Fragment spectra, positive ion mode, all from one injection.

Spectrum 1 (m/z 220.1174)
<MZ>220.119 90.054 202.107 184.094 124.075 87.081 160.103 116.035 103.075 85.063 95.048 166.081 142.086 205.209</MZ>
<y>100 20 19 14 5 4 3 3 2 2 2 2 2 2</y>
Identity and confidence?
[M+H]+ of C9H17NO5, probably pantothenic acid, CC(C)(CO)C(O)C(=O)NCCC(=O)O. Class: Organooxygen compounds. This scan alone may not settle the call. Retention 49 s.
Peak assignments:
220.119: C9H18NO5+ (precursor)
202.107: C9H16NO4+ loss of H2O
142.086: C7H12NO2+ loss of C2H6O3
124.075: C7H10NO+ loss of C2H8O4
103.075: C5H11O2+ from *C(O)C(C)(C)CO
95.048: C6H7O+
90.054: C3H8NO2+
Candidates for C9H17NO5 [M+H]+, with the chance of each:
pantothenic acid, CC(C)(CO)C(O)C(=O)NCCC(=O)O, p=0.86
something else, p=0.14

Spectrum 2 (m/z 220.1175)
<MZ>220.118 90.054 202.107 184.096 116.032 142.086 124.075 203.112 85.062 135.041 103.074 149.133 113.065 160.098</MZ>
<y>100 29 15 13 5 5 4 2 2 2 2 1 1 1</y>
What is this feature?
[M+H]+ of C9H17NO5, probably pantothenic acid, CC(C)(CO)C(O)C(=O)NCCC(=O)O. Class: Organooxygen compounds. This scan alone may not settle the call. Retention 50 s.
Peak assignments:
220.118: C9H18NO5+ (precursor)
202.107: C9H16NO4+ loss of H2O
184.096: C9H14NO3+ loss of 2 H2O
142.086: C7H12NO2+ loss of C2H6O3
124.075: C7H10NO+ loss of C2H8O4
90.054: C3H8NO2+
Candidates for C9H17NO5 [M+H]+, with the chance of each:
pantothenic acid, CC(C)(CO)C(O)C(=O)NCCC(=O)O, p=0.86
something else, p=0.14

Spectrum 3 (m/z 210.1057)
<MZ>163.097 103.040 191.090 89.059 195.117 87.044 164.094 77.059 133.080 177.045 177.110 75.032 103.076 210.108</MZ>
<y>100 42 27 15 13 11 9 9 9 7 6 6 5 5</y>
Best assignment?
Unknown. Retention 51 s.

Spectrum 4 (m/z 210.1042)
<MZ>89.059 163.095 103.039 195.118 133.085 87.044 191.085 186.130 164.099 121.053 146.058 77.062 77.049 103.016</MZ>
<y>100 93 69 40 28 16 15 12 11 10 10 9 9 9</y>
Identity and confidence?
No annotation. Retention 53 s.

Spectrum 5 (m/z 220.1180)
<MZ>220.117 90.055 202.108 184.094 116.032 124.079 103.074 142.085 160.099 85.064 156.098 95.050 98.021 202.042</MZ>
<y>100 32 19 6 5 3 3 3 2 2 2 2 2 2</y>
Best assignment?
[M+H]+ of C9H17NO5, probably pantothenic acid, CC(C)(CO)C(O)C(=O)NCCC(=O)O. Class: Organooxygen compounds. This scan alone may not settle the call. Retention 55 s.
Peak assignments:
220.117: C9H18NO5+ (precursor)
202.108: C9H16NO4+ loss of H2O
103.074: C5H11O2+ from *C(O)C(C)(C)CO
95.050: C6H7O+
90.055: C3H8NO2+
85.064: C5H9O+
Candidates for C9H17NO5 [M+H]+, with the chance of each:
pantothenic acid, CC(C)(CO)C(O)C(=O)NCCC(=O)O, p=0.87
something else, p=0.13

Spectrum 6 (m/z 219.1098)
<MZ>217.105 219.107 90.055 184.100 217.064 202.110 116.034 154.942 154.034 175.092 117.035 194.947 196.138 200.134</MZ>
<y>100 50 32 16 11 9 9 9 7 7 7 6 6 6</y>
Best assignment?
By mass alone: 116.034 C4H6NO3+, 90.055 C3H8NO2+. Retention 57 s.

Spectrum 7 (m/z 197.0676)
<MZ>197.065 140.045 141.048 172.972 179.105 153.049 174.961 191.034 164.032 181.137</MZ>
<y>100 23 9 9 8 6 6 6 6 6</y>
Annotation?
Tentative composition C7H9N4O3+. This scan alone may not settle the call. Retention 81 s.

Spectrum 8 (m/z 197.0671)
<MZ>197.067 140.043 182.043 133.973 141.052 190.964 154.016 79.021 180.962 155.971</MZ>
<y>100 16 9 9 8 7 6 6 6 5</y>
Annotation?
The ion is C7H9N4O3+. Retention 83 s.

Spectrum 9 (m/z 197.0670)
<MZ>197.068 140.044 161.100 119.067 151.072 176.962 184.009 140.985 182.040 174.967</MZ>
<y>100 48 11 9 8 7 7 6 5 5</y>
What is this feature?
The ion is C7H9N4O3+. This scan alone may not settle the call. Retention 84 s.

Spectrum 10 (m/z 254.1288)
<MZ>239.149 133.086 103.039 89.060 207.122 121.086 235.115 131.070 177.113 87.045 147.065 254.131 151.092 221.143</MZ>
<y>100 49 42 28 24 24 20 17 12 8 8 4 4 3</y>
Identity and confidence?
By mass alone: 103.039 C4H7O3+. Retention 107 s.

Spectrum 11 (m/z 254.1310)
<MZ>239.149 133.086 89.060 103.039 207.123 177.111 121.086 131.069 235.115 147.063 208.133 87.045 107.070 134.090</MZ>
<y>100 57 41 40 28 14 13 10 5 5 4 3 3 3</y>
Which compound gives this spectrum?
No annotation. Retention 108 s.

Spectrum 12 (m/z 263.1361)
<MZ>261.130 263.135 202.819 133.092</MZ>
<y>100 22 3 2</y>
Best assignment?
Tentative composition C12H20N2NaO3+. This ion alone may not settle the call. Retention 108 s.

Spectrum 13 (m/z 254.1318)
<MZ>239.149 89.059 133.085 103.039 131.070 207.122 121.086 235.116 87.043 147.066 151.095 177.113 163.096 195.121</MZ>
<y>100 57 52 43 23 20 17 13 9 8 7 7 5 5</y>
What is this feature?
No annotation. Retention 109 s.

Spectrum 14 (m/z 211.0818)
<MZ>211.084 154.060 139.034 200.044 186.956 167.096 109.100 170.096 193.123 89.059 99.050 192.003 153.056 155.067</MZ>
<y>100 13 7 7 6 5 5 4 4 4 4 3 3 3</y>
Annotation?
By mass alone: 89.059 C4H9O2+. Retention 117 s.

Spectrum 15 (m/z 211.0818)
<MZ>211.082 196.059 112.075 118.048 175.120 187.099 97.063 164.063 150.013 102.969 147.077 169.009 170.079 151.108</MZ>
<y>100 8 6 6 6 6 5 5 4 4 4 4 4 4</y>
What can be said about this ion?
The ion is C8H11N4O3+. This scan alone may not settle the call. Retention 118 s.

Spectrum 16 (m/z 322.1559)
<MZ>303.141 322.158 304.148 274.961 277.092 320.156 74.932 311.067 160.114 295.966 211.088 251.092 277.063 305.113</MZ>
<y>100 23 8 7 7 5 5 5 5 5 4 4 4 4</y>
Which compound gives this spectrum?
Tentative composition C19H20N3O2+. This scan alone may not settle the call. Retention 120 s.

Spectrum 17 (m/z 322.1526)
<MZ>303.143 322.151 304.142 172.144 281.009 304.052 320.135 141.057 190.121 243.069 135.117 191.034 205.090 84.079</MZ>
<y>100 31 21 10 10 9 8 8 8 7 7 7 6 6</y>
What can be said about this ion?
Tentative composition C19H20N3O2+. This scan alone may not settle the call. Retention 123 s.

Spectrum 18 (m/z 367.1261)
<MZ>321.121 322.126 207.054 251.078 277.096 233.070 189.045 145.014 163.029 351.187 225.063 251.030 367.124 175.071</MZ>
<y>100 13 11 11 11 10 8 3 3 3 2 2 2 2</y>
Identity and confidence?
Tentative composition C20H19N2O5+. This scan alone may not settle the call. Retention 129 s.
Peak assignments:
367.124: C20H19N2O5+ (precursor)
321.121: C19H17N2O3+ loss of CH2O2
277.096: C17H13N2O2+ loss of C3H6O3
251.078: C12H13NO5+•
233.070: C15H9N2O+
207.054: C13H7N2O+

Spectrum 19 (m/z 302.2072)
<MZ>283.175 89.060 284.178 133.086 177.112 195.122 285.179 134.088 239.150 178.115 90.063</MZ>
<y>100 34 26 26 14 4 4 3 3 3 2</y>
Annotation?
Probably not a sample metabolite as such: magnesium adduct ion, MgC16H31O2Na+. Retention 129 s.

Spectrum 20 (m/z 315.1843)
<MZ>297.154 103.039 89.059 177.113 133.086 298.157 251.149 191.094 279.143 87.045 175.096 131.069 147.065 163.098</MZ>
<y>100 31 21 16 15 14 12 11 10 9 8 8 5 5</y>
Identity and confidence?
Probably not a sample metabolite as such: magnesium adduct ion, MgC15H31O3S+. Retention 130 s.

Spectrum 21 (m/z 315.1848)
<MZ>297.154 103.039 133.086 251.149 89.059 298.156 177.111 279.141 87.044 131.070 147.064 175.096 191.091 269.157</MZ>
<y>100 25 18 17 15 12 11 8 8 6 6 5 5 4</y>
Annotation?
Probably not a sample metabolite as such: magnesium adduct ion, MgC15H31O3S+. Retention 130 s.

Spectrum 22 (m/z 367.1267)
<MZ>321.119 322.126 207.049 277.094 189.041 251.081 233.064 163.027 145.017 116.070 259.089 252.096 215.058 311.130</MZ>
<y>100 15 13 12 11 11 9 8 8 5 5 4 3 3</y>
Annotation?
Tentative composition C20H19N2O5+. This scan alone may not settle the call. Retention 130 s.

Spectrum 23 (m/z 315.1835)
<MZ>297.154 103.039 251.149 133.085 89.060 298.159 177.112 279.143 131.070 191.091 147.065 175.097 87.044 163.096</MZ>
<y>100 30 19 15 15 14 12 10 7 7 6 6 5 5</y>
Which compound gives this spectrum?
Probably not a sample metabolite as such: magnesium adduct ion, MgC15H31O3S+. Retention 131 s.

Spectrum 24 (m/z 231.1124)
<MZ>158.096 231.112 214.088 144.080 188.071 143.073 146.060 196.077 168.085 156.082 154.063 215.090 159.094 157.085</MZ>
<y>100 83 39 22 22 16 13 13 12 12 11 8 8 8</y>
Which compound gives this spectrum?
[M+H]+ of C13H14N2O2, probably Tetrahydroharman-3-carboxylic acid, CC1NC(C(=O)O)Cc2c1[nH]c1ccccc21. This scan alone may not settle the call. Retention 133 s.
Peak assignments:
231.112: C13H15N2O2+ (precursor)
188.071: C11H10NO2+ loss of C2H5N
158.096: C11H12N+ loss of C2H3NO2
146.060: C9H8NO+ loss of C4H7NO
144.080: C10H10N+ loss of C3H5NO2
143.073: C10H9N+•
Candidates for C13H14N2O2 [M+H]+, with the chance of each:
Tetrahydroharman-3-carboxylic acid, CC1NC(C(=O)O)Cc2c1[nH]c1ccccc21, p=0.80
something else, p=0.20

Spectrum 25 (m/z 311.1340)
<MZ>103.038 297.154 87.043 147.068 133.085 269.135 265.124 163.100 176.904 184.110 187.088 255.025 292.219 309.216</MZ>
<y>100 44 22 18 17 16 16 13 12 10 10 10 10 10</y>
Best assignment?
Likely formula C12H22O9 ([M+H]+, ion C12H23O9+). Retention 133 s.

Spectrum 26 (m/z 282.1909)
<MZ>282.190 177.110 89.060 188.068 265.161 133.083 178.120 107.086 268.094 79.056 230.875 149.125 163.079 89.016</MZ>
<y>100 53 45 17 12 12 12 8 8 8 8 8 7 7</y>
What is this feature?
Tentative composition C12H28NO6+. This scan alone may not settle the call. Retention 144 s.

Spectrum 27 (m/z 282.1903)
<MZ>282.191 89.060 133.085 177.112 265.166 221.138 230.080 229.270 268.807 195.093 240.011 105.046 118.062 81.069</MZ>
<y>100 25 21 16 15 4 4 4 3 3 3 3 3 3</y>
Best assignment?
Tentative composition C12H28NO6+. Retention 145 s.
Peak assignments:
282.191: C12H28NO6+ (precursor)
221.138: C10H21O5+ loss of C2H7NO
89.060: C4H9O2+
81.069: C6H9+

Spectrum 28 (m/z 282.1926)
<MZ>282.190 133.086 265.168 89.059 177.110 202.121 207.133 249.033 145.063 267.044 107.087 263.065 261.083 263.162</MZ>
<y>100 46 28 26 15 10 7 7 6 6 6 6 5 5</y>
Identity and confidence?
Tentative composition C12H28NO6+. This scan alone may not settle the call. Retention 146 s.

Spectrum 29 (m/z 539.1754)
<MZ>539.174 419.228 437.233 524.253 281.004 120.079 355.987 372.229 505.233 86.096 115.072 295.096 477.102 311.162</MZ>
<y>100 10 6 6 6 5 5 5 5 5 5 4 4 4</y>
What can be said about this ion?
By mass alone: 86.096 C5H12N+. Retention 146 s.

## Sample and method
Organism or sample type: Homo sapiens
Mass spectrometer: maXis
Study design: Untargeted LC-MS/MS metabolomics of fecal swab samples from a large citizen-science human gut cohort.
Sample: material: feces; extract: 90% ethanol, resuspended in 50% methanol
Title: AmericanGut3K dataset
Tags: Fecal
Repository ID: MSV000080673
